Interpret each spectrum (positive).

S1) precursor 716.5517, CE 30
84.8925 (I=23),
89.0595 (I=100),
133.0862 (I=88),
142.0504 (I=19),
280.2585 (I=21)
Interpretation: C36H78NO12+; most likely C36H74O12 as [M+NH4]+. No structure assigned. (p = 0.72). Eluted at 25.0 min.
Peak formulas, by exact mass: 133.0862 = C6H13O3+; 89.0595 = C4H9O2+

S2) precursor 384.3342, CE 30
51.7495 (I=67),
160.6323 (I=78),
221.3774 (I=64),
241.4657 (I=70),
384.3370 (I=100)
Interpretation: Best ion formula, uncertain: C27H43O+. The selected precursor is its M+1 isotope peak. Eluted at 25.0 min.

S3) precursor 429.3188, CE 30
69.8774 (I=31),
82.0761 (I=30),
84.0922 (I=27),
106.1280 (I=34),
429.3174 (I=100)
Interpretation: Best ion formula, uncertain: C22H46NaO6+. This ion alone may not settle the call. Eluted at 25.0 min.

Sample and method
Species: Caenorhabditis elegans
Instrument: Thermo Orbitrap ID-X Tribrid
Run details: material: whole worms (day 1 adults); method: positive mode lipidomics, C18; time: day 1 adult; genotype: osm-8(dr170) mutant; medium: NGM plates with OP50, 51 mM NaCl; sample source: C.Elegans tissue
Dataset: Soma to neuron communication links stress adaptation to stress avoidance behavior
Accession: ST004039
